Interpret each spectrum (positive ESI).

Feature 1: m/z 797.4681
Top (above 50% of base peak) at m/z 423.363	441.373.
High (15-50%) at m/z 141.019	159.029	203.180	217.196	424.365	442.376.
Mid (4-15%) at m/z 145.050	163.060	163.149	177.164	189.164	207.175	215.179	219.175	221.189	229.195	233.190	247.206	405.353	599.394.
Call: Tentatively Soyasaponin III, CC1(C)CC(O)C2(C)CCC3(C)C(=CCC4C5(C)CCC(OC6OC(C(=O)O)C(O)C(O)C6OC6OC(CO)C(O)C(O)C6O)C(C)(CO)C5CCC43C)C2C1 or a related isomer (C42H68O14, [M+H]+). Eluted at 325 s.
Ranked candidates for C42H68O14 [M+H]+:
  0.69 Soyasaponin III, CC1(C)CC(O)C2(C)CCC3(C)C(=CCC4C5(C)CCC(OC6OC(C(=O)O)C(O)C(O)C6OC6OC(CO)C(O)C(O)C6O)C(C)(CO)C5CCC43C)C2C1
  0.07 CC1(C)CC2C3=CCC4C5(C)CCC(OC6OC(C(=O)O)C(O)C(O)C6OC6OC(CO)C(O)C(O)C6O)C(C)(CO)C5CCC4(C)C3(C)CCC2(C)CC1O
  0.24 none of these
Peak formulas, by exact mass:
  141.019 C6H5O4+
  145.050 C6H9O4+
  159.029 C6H7O5+
  163.060 C6H11O5+
  163.149 C12H19+
  177.164 C13H21+
  189.164 C14H21+
  203.180 C15H23+
  207.175 C14H23O+
  215.179 C16H23+
  217.196 C16H25+
  219.175 C15H23O+
  229.195 C17H25+
  233.190 C16H25O+
  247.206 C17H27O+
  405.353 C30H45+
  423.363 C30H47O+
  441.373 C30H49O2+

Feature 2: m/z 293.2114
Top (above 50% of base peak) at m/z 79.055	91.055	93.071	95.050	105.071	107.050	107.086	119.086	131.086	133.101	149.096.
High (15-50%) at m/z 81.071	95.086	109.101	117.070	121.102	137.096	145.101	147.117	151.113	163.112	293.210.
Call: Likely formula C18H28O3 ([M+H]+, ion C18H29O3+). Eluted at 326 s.
Peak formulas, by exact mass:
  79.055 C6H7+
  81.071 C6H9+
  91.055 C7H7+
  93.071 C7H9+
  95.050 C6H7O+ (C12H22O2 lost)
  95.086 C7H11+ (C11H18O3 lost)
  105.071 C8H9+ (C10H20O3 lost)
  107.050 C7H7O+ (C11H22O2 lost)
  107.086 C8H11+ (C10H18O3 lost)
  109.101 C8H13+ (C10H16O3 lost)
  117.070 C9H9+ (C9H20O3 lost)
  119.086 C9H11+ (C9H18O3 lost)
  121.102 C9H13+ (C9H16O3 lost)
  131.086 C10H11+ (C8H18O3 lost)
  133.101 C10H13+ (C8H16O3 lost)
  137.096 C9H13O+ (C9H16O2 lost)
  145.101 C11H13+ (C7H16O3 lost)
  147.117 C11H15+ (C7H14O3 lost)
  149.096 C10H13O+ (C8H16O2 lost)
  151.113 C10H15O+ (C8H14O2 lost)
  163.112 C11H15O+ (C7H14O2 lost)
  293.210 C18H29O3+ (precursor)

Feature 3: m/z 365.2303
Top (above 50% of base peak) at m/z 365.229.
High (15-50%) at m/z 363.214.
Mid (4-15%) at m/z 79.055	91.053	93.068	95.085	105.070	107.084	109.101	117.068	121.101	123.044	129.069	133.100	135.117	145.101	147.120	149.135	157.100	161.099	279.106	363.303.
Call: Tentative composition C19H34NaO5+. Eluted at 328 s.

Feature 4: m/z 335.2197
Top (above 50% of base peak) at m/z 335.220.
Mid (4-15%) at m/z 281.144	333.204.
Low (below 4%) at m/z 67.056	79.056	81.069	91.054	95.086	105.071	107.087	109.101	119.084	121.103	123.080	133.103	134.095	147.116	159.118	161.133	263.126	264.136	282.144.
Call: Likely formula C18H32O4 ([M+Na]+, ion C18H32NaO4+). Eluted at 330 s.

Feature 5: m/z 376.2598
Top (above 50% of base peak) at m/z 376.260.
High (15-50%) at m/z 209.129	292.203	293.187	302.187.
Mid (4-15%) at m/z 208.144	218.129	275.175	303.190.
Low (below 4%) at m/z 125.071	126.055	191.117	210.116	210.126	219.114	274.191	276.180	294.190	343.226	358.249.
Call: Likely CC(C)(C)C(=O)Nc1cc(NC(=O)C(C)(C)C)cc(NC(=O)C(C)(C)C)c1 (C21H33N3O3, [M+H]+). Class: Benzene and substituted derivatives. Eluted at 332 s.
Ranked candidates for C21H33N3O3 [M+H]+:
  0.71 CC(C)(C)C(=O)Nc1cc(NC(=O)C(C)(C)C)cc(NC(=O)C(C)(C)C)c1
  0.29 none of these
Peak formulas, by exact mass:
  125.071 C6H9N2O+
  126.055 C6H8NO2+
  208.144 C11H18N3O+ (C10H16O2 lost)
  209.129 C11H17N2O2+ (C10H17NO lost)
  218.129 C12H16N3O+ (C9H18O2 lost)
  219.114 C12H15N2O2+ (C9H19NO lost)
  292.203 C16H26N3O2+ from *Nc1cc(NC(=O)C(C)(C)C)cc(NC(=O)C(C)(C)C)c1
  293.187 C16H25N2O3+ (C5H9N lost)
  302.187 C17H24N3O2+ (C4H10O lost)
  376.260 C21H34N3O3+ (precursor)

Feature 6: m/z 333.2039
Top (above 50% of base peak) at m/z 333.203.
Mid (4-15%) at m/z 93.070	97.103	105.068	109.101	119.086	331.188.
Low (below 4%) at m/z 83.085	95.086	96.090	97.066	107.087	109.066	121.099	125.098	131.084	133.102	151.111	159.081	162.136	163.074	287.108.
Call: Likely formula C18H30O4 ([M+Na]+, ion C18H30NaO4+). Eluted at 336 s.
Peak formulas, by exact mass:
  93.070 C7H9+
  95.086 C7H11+
  97.066 C6H9O+
  107.087 C8H11+
  109.066 C7H9O+
  109.101 C8H13+
  119.086 C9H11+
  133.102 C10H13+
  159.081 C11H11O+ (C7H19NaO3 lost)
  163.074 C8H12NaO2+ (C10H18O2 lost)
  333.203 C18H30NaO4+ (precursor)

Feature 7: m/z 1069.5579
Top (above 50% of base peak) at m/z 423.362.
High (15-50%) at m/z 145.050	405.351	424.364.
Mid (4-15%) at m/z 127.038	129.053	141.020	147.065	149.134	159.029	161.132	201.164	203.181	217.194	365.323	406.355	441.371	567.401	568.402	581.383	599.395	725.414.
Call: Likely Soyasaponin bg, CC1=C(O)C(=O)CC(OC2CC(C)(C)CC3C4=CCC5C6(C)CCC(OC7OC(C(=O)O)C(O)C(O)C7OC7OC(CO)C(O)C(O)C7OC7OC(C)C(O)C(O)C7O)C(C)(CO)C6CCC5(C)C4(C)CCC23C)O1 or a close isomer (C54H84O21, [M+H]+). Eluted at 338 s.
Ranked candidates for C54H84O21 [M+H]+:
  0.71 Soyasaponin bg, CC1=C(O)C(=O)CC(OC2CC(C)(C)CC3C4=CCC5C6(C)CCC(OC7OC(C(=O)O)C(O)C(O)C7OC7OC(CO)C(O)C(O)C7OC7OC(C)C(O)C(O)C7O)C(C)(CO)C6CCC5(C)C4(C)CCC23C)O1
  0.29 none of these
Peak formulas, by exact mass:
  127.038 C6H7O3+
  145.050 C6H9O4+
  147.065 C6H11O4+
  149.134 C11H17+
  159.029 C6H7O5+
  201.164 C15H21+
  203.181 C15H23+
  423.362 C30H47O+
  599.395 C36H55O7+
  725.414 C38H61O13+

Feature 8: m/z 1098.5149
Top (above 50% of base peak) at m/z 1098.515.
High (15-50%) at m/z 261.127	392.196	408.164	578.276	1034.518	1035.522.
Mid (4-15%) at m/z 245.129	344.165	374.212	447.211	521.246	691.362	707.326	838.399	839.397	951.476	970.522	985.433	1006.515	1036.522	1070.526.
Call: Tentatively CCC(C)C1NC(=O)C(Cc2c[nH]c3ccccc23)NC(=O)C(Cc2ccccc2)NC(=O)C(Cc2ccccc2)NC(=O)C2CCCN2C(=O)C(CC[S+](C)[O-])NC(=O)C(CC(C)C)NC(=O)C(CC[S+](C)[O-])NC1=O or a related isomer (C56H75N9O10S2, [M+H]+). Class: Carboxylic acids and derivatives. Eluted at 339 s.
Ranked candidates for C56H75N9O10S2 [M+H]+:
  0.41 CCC(C)C1NC(=O)C(Cc2c[nH]c3ccccc23)NC(=O)C(Cc2ccccc2)NC(=O)C(Cc2ccccc2)NC(=O)C2CCCN2C(=O)C(CC[S+](C)[O-])NC(=O)C(CC(C)C)NC(=O)C(CC[S+](C)[O-])NC1=O
  0.21 Cyclolinopeptide G, CCC(C)C1NC(=O)C(Cc2c[nH]c3ccccc23)NC(=O)C(Cc2ccccc2)NC(=O)C(Cc2ccccc2)NC(=O)C2CCCN2C(=O)C(CC[S+](C)[O-])NC(=O)C(C(C)CC)NC(=O)C(CC[S+](C)[O-])NC1=O
  0.38 none of these
Peak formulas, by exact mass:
  245.129 C14H17N2O2+
  985.433 C50H65N8O9S2+ (C6H11NO lost)
  1034.518 C55H72N9O9S+ (CH4OS lost)
  1070.526 C55H76N9O9S2+ (CO lost)
  1098.515 C56H76N9O10S2+ (precursor)

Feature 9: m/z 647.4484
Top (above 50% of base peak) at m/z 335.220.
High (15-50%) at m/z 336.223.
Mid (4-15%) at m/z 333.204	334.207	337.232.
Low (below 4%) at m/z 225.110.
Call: Tentative composition C36H64NaO8+. Eluted at 340 s.
Peak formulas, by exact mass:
  333.204 C18H30NaO4+
  335.220 C18H32NaO4+

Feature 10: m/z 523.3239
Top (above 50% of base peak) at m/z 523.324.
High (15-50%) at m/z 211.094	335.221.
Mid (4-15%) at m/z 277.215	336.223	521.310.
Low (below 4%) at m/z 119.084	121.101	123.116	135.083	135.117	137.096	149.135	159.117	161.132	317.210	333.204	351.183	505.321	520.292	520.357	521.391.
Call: Likely formula C27H48O8 ([M+Na]+, ion C27H48NaO8+). A better scan would help confirm this. Eluted at 340 s.
Peak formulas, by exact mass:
  121.101 C9H13+
  123.116 C9H15+
  135.117 C10H15+
  137.096 C9H13O+
  159.117 C12H15+
  161.132 C12H17+
  211.094 C9H16NaO4+
  277.215 C16H30NaO2+
  317.210 C18H30NaO3+
  333.204 C18H30NaO4+ (C9H18O4 lost)
  335.221 C18H32NaO4+ (C9H16O4 lost)
  523.324 C27H48NaO8+ (precursor)

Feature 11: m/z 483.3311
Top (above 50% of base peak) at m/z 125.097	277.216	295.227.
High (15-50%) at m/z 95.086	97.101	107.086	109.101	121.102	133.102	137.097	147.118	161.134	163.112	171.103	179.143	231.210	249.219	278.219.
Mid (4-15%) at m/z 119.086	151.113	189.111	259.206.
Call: Tentative composition C27H47O7+. The call may need more than this one scan. Eluted at 340 s.
Peak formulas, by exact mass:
  95.086 C7H11+
  97.101 C7H13+
  107.086 C8H11+
  109.101 C8H13+
  119.086 C9H11+
  121.102 C9H13+
  125.097 C8H13O+
  133.102 C10H13+
  137.097 C9H13O+
  147.118 C11H15+
  151.113 C10H15O+
  163.112 C11H15O+
  171.103 C9H15O3+
  179.143 C12H19O+
  259.206 C18H27O+
  295.227 C18H31O3+ (C9H16O4 lost)

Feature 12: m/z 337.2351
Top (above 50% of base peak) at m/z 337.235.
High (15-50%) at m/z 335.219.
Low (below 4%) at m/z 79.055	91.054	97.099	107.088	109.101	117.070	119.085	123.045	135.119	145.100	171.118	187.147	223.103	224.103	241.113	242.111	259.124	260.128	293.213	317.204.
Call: Tentative composition C18H34NaO4+. Eluted at 346 s.

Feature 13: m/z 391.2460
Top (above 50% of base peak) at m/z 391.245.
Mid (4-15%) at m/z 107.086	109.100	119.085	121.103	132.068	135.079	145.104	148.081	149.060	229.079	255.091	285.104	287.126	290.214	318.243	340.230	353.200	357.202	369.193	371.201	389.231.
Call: Tentative composition C21H36NaO5+. Eluted at 350 s.

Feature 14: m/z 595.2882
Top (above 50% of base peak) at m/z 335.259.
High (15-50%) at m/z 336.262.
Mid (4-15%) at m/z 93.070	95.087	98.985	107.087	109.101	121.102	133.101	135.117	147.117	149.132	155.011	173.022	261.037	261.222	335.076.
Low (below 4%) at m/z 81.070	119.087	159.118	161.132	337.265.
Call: Likely the lipid LPI 18:3 (C27H47O12P, [M+H]+). Eluted at 351 s.
Peak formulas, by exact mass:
  93.070 C7H9+
  95.087 C7H11+
  98.985 H4O4P+
  107.087 C8H11+
  109.101 C8H13+
  121.102 C9H13+
  133.101 C10H13+
  135.117 C10H15+
  147.117 C11H15+
  155.011 C3H8O5P+
  173.022 C3H10O6P+
  261.222 C18H29O+
  335.076 C9H20O11P+
  335.259 C21H35O3+

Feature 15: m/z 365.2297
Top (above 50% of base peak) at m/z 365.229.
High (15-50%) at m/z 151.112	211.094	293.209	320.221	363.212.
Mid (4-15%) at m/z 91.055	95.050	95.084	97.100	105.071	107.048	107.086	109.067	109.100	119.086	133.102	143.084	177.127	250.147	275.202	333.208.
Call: Low-mass fragments fit 151.112 C10H15O+, 133.102 C10H13+, 119.086 C9H11+, 107.086 C8H11+, 91.055 C7H7+. Often a marker: 91.055 (benzyl or tropylium); isomers are possible. Eluted at 353 s.

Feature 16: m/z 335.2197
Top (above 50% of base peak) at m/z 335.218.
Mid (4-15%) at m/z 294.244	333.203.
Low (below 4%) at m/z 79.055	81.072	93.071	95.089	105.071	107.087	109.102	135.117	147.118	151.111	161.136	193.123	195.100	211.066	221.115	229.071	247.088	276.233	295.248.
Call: Tentative composition C18H32NaO4+. Eluted at 355 s.

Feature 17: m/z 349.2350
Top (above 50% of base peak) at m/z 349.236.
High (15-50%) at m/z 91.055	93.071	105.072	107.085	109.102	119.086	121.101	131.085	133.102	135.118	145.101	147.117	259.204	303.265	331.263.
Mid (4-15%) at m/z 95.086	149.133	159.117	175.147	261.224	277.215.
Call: Low-mass fragments fit 149.133 C11H17+, 135.118 C10H15+, 133.102 C10H13+, 121.101 C9H13+, 119.086 C9H11+, 109.102 C8H13+, 95.086 C7H11+. Eluted at 369 s.

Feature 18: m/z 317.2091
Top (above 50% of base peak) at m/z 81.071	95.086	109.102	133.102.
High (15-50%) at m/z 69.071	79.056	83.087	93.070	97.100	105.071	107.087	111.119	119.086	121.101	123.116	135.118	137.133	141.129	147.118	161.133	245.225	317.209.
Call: Tentative composition C18H30NaO3+. This ion alone may not settle the call. Eluted at 370 s.
Peak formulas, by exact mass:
  69.071 C5H9+
  93.070 C7H9+
  95.086 C7H11+
  105.071 C8H9+
  107.087 C8H11+
  109.102 C8H13+
  119.086 C9H11+ (C9H19NaO3 lost)
  121.101 C9H13+ (C9H17NaO3 lost)
  123.116 C9H15+ (C9H15NaO3 lost)
  133.102 C10H13+ (C8H17NaO3 lost)
  135.118 C10H15+ (C8H15NaO3 lost)
  137.133 C10H17+ (C8H13NaO3 lost)
  141.129 C9H17O+ (C9H13NaO2 lost)
  147.118 C11H15+ (C7H15NaO3 lost)
  161.133 C12H17+ (C6H13NaO3 lost)
  317.209 C18H30NaO3+ (precursor)

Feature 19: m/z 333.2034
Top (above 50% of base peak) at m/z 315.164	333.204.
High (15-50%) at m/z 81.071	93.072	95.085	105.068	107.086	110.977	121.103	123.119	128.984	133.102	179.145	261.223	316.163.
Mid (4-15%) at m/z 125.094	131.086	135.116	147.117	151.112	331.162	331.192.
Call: Tentative composition C18H30NaO4+. This ion alone may not settle the call. Eluted at 371 s.

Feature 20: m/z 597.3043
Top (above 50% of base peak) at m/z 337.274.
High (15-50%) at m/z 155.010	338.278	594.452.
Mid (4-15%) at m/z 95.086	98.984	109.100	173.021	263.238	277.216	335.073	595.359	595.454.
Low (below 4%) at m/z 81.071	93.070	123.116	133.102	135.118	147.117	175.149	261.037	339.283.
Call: Tentatively the lipid LPI 18:2 (C27H49O12P, [M+H]+). Eluted at 371 s.
Peak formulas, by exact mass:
  95.086 C7H11+
  98.984 H4O4P+
  155.010 C3H8O5P+
  173.021 C3H10O6P+
  263.238 C18H31O+
  277.216 C18H29O2+
  337.274 C21H37O3+

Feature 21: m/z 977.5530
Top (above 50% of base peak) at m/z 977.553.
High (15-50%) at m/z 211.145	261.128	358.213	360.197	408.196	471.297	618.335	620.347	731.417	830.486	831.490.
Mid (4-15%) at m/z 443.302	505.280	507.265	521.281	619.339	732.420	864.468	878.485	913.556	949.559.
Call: Tentatively Cyclolinopeptide E, CCC(C)C1NC(=O)C(Cc2ccccc2)NC(=O)C(C(C)CC)NC(=O)C2CCCN2C(=O)C(Cc2ccccc2)NC(=O)C(C(C)C)NC(=O)C(C(C)CC)NC(=O)C(CC[S+](C)[O-])NC1=O or a related isomer (C51H76N8O9S, [M+H]+). Class: Carboxylic acids and derivatives. Eluted at 373 s.
Ranked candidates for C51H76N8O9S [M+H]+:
  0.30 CCC(C)C1N=C(O)C(Cc2ccccc2)N=C(O)C(CC(C)C)N=C(O)C2CCCN2C(=O)C(Cc2ccccc2)N=C(O)C(C(C)C)N=C(O)C(CC(C)C)N=C(O)C(CC[S+](C)[O-])N=C1O
  0.10 Cyclolinopeptide E, CCC(C)C1NC(=O)C(Cc2ccccc2)NC(=O)C(C(C)CC)NC(=O)C2CCCN2C(=O)C(Cc2ccccc2)NC(=O)C(C(C)C)NC(=O)C(C(C)CC)NC(=O)C(CC[S+](C)[O-])NC1=O
  0.60 none of these
Peak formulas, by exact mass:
  878.485 C46H68N7O8S+ (C5H9NO lost)
  913.556 C50H73N8O8+ (CH4OS lost)
  949.559 C50H77N8O8S+ (CO lost)
  977.553 C51H77N8O9S+ (precursor)

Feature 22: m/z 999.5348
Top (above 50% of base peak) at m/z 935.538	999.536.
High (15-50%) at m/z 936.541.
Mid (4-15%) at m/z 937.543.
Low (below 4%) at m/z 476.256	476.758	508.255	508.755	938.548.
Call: Likely formula C51H76N8O9S ([M+Na]+, ion C51H76N8NaO9S+). Eluted at 373 s.
Ranked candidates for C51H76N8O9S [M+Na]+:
  0.43 CCC(C)C1N=C(O)C(Cc2ccccc2)N=C(O)C(CC(C)C)N=C(O)C2CCCN2C(=O)C(Cc2ccccc2)N=C(O)C(C(C)C)N=C(O)C(CC(C)C)N=C(O)C(CC[S+](C)[O-])N=C1O
  0.10 Cyclolinopeptide E, CCC(C)C1NC(=O)C(Cc2ccccc2)NC(=O)C(C(C)CC)NC(=O)C2CCCN2C(=O)C(Cc2ccccc2)NC(=O)C(C(C)C)NC(=O)C(C(C)CC)NC(=O)C(CC[S+](C)[O-])NC1=O
  0.47 none of these
Peak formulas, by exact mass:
  935.538 C50H72N8NaO8+ (CH4OS lost)
  999.536 C51H76N8NaO9S+ (precursor)

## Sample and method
Species named by the depositors: Rhinoceros
Instrument: maXis
Preparation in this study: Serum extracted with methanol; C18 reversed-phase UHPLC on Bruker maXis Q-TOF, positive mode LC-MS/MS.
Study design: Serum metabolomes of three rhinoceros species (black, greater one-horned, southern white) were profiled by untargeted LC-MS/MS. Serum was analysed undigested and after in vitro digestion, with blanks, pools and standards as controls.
Study: SD Zoo - Rhino serum - 2020
Tags: Rhino, serum metabolome
